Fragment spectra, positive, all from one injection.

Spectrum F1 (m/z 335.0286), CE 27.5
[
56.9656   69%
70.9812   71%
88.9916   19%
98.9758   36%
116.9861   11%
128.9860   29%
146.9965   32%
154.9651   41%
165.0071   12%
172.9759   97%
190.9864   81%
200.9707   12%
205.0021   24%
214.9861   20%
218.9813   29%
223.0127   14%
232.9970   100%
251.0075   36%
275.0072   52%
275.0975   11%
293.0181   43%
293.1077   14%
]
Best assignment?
Probably not a sample metabolite as such: calcium adduct ion, CaC10H15O10+.

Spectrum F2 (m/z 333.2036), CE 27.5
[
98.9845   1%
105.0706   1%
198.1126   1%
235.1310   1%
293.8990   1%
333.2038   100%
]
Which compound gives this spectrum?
Tentative composition C18H30NaO4+.

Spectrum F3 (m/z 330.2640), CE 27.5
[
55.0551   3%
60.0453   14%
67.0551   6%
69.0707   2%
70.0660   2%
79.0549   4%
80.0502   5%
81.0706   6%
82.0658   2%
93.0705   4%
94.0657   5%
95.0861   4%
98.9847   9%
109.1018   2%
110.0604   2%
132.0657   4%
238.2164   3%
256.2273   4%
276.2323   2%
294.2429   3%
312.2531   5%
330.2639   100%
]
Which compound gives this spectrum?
Ion C18H36NO4+, likely [M+H]+ of C18H35NO4; structure open.

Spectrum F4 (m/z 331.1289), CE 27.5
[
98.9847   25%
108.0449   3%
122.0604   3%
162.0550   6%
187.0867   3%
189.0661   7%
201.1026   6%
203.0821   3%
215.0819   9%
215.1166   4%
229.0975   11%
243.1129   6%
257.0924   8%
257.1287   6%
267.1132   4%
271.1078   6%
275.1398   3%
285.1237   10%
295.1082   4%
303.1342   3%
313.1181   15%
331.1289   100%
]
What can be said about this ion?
Tentative composition C17H19N2O5+.

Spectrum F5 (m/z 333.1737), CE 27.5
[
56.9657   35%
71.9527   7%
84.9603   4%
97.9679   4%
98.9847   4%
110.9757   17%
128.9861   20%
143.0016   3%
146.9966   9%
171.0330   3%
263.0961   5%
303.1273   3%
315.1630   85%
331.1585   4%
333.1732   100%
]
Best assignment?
Probably not a sample metabolite as such: calcium adduct ion, CaC18H29O3+.

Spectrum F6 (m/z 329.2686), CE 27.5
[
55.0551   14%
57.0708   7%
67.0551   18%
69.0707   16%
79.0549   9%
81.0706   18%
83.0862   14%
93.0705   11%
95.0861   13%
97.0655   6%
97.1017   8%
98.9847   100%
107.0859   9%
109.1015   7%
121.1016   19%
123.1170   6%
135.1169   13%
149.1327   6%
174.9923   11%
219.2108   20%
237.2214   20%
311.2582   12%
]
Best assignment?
The ion is C19H37O4+. Likely class: Glycerolipids.

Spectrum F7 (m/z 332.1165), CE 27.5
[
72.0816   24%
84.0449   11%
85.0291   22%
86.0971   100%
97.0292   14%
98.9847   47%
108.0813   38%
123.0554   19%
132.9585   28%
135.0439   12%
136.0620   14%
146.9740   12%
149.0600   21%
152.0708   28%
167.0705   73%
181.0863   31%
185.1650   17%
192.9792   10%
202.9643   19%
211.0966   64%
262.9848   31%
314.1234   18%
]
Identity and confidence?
Tentative formulas, best first: C14H22NO6S+ (53% of fragment height). Small ions: 152.0708 C8H10NO2+, 123.0554 C6H7N2O+, 108.0813 C7H10N+, 86.0971 C5H12N+, 85.0291 C4H5O2+.

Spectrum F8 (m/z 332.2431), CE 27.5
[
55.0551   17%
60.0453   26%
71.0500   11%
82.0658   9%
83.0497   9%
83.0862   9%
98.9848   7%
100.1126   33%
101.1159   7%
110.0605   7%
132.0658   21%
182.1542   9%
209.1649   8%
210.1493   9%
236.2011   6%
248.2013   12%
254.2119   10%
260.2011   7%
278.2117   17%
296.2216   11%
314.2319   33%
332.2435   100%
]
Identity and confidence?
Tentative composition C17H34NO5+.
Candidates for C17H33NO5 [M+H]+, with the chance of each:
OCC1C(O)C(O)C(O)CN1CCCCCC1(O)CCCCC1, p=38%
none of these, p=62%

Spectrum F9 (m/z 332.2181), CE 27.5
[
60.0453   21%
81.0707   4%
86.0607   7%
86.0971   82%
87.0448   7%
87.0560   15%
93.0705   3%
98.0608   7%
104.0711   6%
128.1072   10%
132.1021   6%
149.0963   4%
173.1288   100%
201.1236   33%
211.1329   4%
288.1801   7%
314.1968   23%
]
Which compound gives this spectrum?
[M+H]+ of C15H29N3O5; a weak lead is Ser-Ile-Leu, CCC(C)C(NC(=O)C(N)CO)C(=O)NC(CC(C)C)C(=O)O or something close to it. Likely class: Carboxylic acids and derivatives.
Candidates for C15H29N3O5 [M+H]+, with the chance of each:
Ser-Ile-Ile, CCC(C)C(NC(=O)C(NC(=O)C(N)CO)C(C)CC)C(=O)O, p=16%
Ser-Ile-Leu, CCC(C)C(NC(=O)C(N)CO)C(=O)NC(CC(C)C)C(=O)O, p=10%
Ser-Leu-Leu, CC(C)CC(NC(=O)C(CC(C)C)NC(=O)C(N)CO)C(=O)O, p=4%
Ser-Leu-Ile, CCC(C)C(NC(=O)C(CC(C)C)NC(=O)C(N)CO)C(=O)O, p=4%
none of these, p=66%

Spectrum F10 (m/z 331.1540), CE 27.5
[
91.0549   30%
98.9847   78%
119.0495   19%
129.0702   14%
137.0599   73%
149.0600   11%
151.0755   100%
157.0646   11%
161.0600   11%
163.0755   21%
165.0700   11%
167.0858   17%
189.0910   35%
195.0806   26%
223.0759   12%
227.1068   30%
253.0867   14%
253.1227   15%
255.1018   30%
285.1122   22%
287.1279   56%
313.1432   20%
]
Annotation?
Ion C19H23O5+, likely [M+H]+ of C19H22O5; structure open.

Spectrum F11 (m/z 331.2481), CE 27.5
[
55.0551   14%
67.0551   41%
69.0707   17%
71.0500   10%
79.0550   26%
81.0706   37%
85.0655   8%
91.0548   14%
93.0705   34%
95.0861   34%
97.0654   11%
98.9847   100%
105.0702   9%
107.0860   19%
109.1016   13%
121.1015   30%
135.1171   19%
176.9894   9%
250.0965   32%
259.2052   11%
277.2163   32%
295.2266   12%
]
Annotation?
Ion C18H35O5+, likely [M+H]+ of C18H34O5; structure open.

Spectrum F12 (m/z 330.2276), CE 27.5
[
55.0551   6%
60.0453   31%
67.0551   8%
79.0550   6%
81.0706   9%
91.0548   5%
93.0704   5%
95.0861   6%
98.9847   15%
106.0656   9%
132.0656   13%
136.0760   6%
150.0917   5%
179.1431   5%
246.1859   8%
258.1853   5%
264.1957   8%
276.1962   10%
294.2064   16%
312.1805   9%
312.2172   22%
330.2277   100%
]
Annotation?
Ion C17H32NO5+, likely [M+H]+ of C17H31NO5; structure open.
Candidates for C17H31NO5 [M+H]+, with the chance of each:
O=C(CCCO)CCCCC=CCCC1NC(CO)C(O)C1O (in silico), p=11%
O=C(CCCC=CCCC1NC(CO)C(O)C1O)CCCCO (in silico), p=3%
none of these, p=86%

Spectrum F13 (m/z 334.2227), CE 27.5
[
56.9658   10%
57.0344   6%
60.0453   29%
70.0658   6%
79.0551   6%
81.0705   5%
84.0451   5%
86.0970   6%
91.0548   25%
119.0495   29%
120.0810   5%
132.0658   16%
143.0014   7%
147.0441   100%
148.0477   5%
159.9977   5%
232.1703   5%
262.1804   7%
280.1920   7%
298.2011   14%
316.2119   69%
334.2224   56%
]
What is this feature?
Tentative composition C16H32NO6+.

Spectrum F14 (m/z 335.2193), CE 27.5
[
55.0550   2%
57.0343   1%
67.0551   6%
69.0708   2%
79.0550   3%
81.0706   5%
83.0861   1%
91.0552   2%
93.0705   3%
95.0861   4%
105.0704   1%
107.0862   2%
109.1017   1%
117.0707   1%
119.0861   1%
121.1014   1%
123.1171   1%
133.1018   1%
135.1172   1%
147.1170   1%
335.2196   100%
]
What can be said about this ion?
Ion C18H32NaO4+, likely [M+Na]+ of C18H32O4; structure open.

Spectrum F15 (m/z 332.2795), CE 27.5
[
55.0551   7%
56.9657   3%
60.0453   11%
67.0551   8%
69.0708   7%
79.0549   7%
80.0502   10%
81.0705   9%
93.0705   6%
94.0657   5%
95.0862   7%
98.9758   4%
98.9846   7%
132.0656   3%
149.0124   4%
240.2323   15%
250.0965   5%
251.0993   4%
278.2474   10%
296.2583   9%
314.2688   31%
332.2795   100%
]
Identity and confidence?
Ion C18H38NO4+, likely [M+H]+ of C18H37NO4; structure open.

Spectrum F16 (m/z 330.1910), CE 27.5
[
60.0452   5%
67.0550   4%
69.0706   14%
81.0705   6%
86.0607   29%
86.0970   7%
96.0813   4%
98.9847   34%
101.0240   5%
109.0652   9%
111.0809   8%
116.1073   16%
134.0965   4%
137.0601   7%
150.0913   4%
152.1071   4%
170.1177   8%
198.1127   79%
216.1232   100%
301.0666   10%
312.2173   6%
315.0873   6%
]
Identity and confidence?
Ion C16H28NO6+, likely [M+H]+ of C16H27NO6; structure open.

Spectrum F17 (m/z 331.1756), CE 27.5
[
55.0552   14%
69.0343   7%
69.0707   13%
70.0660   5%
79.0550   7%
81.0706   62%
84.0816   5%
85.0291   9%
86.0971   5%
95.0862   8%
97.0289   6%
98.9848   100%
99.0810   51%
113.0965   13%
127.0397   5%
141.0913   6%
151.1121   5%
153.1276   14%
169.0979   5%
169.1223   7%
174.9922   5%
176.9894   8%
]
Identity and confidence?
Small ions: 153.1276 C10H17O+, 113.0965 C7H13O+, 99.0810 C6H11O+, 85.0291 C4H5O2+, 81.0706 C6H9+.

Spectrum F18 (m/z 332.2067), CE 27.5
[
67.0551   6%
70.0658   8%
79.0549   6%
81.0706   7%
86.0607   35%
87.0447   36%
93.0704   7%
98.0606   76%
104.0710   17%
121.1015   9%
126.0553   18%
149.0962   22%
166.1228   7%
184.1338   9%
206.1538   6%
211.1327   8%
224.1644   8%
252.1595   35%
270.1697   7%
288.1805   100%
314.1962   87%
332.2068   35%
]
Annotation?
Ion C16H30NO6+, likely [M+H]+ of C16H29NO6; structure open. Likely class: Carboxylic acids and derivatives.

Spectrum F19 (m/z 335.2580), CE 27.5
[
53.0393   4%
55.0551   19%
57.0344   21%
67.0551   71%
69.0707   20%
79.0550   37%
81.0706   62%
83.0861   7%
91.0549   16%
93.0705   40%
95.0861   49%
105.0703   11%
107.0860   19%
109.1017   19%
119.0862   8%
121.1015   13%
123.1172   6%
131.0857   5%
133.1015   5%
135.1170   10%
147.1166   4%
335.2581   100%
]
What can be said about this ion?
A weak lead: MG 18:3, C21H36O4, [M+H-H2O]+.

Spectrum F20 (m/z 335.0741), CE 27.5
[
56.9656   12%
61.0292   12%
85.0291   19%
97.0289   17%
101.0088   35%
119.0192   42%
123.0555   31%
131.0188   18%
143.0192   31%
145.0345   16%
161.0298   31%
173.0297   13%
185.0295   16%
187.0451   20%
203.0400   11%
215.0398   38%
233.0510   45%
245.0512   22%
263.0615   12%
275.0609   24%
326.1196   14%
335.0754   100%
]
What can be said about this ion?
Tentative composition C9H20O11P+.

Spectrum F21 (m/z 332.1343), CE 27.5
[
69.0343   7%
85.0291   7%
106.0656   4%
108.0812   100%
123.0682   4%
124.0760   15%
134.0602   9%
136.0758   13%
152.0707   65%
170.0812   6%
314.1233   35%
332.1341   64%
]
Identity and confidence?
[M+H]+ of C14H21NO8; a weak lead is Pyridoxine + O-Hex, Cc1ncc(COC2OC(CO)C(O)C(O)C2O)c(CO)c1O or something close to it. Likely class: Pyridines and derivatives.
Candidates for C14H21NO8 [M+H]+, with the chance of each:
Pyridoxine + O-Hex, Cc1ncc(COC2OC(CO)C(O)C(O)C2O)c(CO)c1O, p=24%
Cc1ncc(COCC2OC(O)C(O)C(O)C2O)c(CO)c1O, p=6%
Cc1ncc(COC2(CO)OC(CO)C(O)C2O)c(CO)c1O, p=4%
none of these, p=66%

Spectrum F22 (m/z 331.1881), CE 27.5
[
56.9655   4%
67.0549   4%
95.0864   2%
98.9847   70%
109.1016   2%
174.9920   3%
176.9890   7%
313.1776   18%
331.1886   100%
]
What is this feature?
Tentative composition C18H28NaO4+.

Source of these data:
Source given for the study: Broussonetia papyrifera
Acquired on: Q Exactive
Study: Reference metabolome of Broussonetia papyrifera, several tissues, redundant spectra removed
